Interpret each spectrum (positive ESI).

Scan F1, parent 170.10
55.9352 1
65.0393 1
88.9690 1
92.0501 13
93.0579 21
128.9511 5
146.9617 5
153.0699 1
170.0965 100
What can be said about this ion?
No formula scored well. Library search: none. Observed at 334 s.

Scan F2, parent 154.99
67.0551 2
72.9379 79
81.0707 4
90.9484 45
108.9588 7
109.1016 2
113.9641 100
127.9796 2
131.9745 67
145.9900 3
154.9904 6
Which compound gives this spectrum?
Likely inorganic or metal-containing ion. Estimated probability 0.80. Observed at 331 s.

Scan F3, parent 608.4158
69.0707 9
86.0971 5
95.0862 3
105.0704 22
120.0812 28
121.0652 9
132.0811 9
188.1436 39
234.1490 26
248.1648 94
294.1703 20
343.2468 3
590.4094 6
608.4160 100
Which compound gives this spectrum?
By mass alone: 132.0811 C9H10N+, 121.0652 C8H9O+, 120.0812 C8H10N+, 105.0704 C8H9+, 86.0971 C5H12N+. Often a marker: 120.0812 (phenylalanine immonium); isomers are possible. No formula scored well. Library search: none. Observed at 331 s.

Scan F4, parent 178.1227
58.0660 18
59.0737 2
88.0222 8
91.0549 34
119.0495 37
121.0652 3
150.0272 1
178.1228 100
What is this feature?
By mass alone: 121.0652 C8H9O+, 91.0549 C7H7+. Often a marker: 91.0549 (benzyl or tropylium); isomers are possible. No formula scored well. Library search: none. Observed at 334 s.

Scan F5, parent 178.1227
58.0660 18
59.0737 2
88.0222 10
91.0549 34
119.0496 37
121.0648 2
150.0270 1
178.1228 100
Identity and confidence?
By mass alone: 121.0648 C8H9O+, 91.0549 C7H7+. Often a marker: 91.0549 (benzyl or tropylium); isomers are possible. No formula scored well. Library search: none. Observed at 336 s.

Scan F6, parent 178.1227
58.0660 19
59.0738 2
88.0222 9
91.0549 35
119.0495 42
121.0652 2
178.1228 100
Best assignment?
By mass alone: 91.0549 C7H7+. Often a marker: 91.0549 (benzyl or tropylium); isomers are possible. No formula scored well. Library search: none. Observed at 329 s.

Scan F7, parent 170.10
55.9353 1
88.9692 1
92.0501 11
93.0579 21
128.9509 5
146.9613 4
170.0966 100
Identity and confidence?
No formula scored well. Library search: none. Observed at 338 s.

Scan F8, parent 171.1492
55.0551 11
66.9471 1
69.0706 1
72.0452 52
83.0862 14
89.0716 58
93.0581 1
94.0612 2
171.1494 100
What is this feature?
By mass alone: 89.0716 C3H9N2O+, 83.0862 C6H11+. No formula scored well. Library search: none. Observed at 332 s.

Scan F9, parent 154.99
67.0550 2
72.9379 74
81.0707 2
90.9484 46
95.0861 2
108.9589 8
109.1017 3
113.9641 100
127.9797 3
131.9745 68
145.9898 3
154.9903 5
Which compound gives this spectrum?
Likely inorganic or metal-containing ion. Estimated probability 0.80. Observed at 339 s.

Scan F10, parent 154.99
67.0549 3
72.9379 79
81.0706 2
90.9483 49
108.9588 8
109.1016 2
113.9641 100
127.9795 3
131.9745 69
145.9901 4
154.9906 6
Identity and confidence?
Likely inorganic or metal-containing ion. Estimated probability 0.80. Observed at 328 s.

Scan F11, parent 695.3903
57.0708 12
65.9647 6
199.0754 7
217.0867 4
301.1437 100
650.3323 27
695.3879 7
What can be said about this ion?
No formula scored well. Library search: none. Observed at 328 s.

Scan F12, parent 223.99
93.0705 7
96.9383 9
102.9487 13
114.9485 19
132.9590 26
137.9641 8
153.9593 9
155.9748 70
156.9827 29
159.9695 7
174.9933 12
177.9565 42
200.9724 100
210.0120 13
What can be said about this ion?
Likely inorganic or metal-containing ion. Estimated probability 0.80. Observed at 333 s.

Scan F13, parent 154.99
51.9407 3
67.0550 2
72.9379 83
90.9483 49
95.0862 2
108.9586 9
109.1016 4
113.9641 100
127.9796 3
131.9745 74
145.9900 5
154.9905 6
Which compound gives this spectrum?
Likely inorganic or metal-containing ion. Estimated probability 0.80. Observed at 335 s.

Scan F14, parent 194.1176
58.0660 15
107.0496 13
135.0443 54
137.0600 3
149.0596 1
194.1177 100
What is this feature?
By mass alone: 107.0496 C7H7O+. No formula scored well. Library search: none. Observed at 335 s.

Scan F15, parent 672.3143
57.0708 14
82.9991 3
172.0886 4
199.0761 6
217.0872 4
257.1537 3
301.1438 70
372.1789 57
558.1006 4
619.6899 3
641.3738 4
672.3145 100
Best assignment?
No formula scored well. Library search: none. Observed at 334 s.

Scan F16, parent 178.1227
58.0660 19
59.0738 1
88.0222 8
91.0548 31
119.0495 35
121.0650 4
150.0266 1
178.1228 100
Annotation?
By mass alone: 121.0650 C8H9O+, 91.0548 C7H7+. Often a marker: 91.0548 (benzyl or tropylium); isomers are possible. No formula scored well. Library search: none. Observed at 331 s.

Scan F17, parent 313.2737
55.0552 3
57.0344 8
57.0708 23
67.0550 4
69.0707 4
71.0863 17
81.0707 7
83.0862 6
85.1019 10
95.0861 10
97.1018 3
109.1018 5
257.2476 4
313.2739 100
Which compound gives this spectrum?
By mass alone: 109.1018 C8H13+, 97.1018 C7H13+, 95.0861 C7H11+. No formula scored well. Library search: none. Observed at 338 s.

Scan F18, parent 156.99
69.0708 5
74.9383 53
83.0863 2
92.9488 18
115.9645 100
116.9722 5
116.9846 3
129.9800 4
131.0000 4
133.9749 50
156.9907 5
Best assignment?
Likely inorganic or metal-containing ion. Estimated probability 0.80. Observed at 329 s.

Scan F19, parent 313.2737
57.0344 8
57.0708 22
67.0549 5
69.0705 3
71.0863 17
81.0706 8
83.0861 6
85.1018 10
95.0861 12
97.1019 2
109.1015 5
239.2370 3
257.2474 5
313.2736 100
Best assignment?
By mass alone: 109.1015 C8H13+, 95.0861 C7H11+, 85.1018 C6H13+, 83.0861 C6H11+, 69.0705 C5H9+. No formula scored well. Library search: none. Observed at 334 s.

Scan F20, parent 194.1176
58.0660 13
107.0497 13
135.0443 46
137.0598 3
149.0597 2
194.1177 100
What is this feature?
By mass alone: 107.0497 C7H7O+. No formula scored well. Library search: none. Observed at 327 s.

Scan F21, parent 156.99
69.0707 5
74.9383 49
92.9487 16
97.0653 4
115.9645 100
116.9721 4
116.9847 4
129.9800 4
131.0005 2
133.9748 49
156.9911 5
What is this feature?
Likely inorganic or metal-containing ion. Estimated probability 0.80. Observed at 327 s.

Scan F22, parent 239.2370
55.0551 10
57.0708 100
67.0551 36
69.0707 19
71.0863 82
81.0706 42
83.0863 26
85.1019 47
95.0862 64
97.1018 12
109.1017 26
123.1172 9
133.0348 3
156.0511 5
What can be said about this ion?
By mass alone: 123.1172 C9H15+, 109.1017 C8H13+, 97.1018 C7H13+, 95.0862 C7H11+. No formula scored well. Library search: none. Observed at 337 s.

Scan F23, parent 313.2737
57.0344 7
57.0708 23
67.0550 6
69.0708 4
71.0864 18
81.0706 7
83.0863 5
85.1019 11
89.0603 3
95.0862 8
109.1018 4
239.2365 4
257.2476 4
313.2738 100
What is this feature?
By mass alone: 109.1018 C8H13+, 95.0862 C7H11+, 89.0603 C4H9O2+. No formula scored well. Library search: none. Observed at 332 s.

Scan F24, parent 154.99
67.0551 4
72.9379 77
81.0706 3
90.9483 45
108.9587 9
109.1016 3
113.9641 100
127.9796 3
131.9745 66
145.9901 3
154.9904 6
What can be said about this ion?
Likely inorganic or metal-containing ion. Estimated probability 0.80. Observed at 337 s.

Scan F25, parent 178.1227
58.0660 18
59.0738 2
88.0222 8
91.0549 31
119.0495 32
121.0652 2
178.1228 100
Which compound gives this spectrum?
By mass alone: 121.0652 C8H9O+, 91.0549 C7H7+. Often a marker: 91.0549 (benzyl or tropylium); isomers are possible. No formula scored well. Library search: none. Observed at 338 s.

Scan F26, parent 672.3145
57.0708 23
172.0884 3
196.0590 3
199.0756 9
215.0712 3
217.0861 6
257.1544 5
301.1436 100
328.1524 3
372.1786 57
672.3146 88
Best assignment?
No formula scored well. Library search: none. Observed at 330 s.

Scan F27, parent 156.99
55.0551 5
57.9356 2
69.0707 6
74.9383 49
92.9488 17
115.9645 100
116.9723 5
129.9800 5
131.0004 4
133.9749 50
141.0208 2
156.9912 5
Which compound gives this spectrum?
Likely inorganic or metal-containing ion. Estimated probability 0.80. Observed at 334 s.

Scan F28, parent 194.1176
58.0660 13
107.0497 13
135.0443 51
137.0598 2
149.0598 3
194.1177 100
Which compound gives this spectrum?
By mass alone: 107.0497 C7H7O+. No formula scored well. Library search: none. Observed at 330 s.

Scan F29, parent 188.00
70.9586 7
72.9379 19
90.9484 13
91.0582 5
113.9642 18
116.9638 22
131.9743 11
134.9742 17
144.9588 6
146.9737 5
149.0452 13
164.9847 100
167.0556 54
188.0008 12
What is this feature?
Likely inorganic or metal-containing ion. Estimated probability 0.80. Observed at 339 s.

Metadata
Source: Nigrospora oryzae
Mass spectrometer: Q Exactive Plus
Preparation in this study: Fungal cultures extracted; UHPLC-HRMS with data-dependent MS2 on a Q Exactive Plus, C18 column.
Method: UHPLC-HRMS ddMS2 C18 Q Exactive Plus
Project: environmental fungi dataset 01
Tags: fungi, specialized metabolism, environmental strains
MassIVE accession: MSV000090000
